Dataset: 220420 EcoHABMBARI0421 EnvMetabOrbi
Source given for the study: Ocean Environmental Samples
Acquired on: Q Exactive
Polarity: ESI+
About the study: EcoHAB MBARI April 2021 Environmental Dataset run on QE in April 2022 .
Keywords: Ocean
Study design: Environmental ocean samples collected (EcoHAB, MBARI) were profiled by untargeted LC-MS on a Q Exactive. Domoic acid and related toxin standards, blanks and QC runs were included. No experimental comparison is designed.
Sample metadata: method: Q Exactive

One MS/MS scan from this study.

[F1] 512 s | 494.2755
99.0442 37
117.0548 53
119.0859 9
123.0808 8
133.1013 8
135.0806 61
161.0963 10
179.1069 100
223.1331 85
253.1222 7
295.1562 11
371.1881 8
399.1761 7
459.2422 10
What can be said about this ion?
Fragments with one fitting formula: 135.0806 C9H11O+, 133.1013 C10H13+, 123.0808 C8H11O+, 119.0859 C9H11+, 117.0548 C5H9O3+, 99.0442 C5H7O2+.
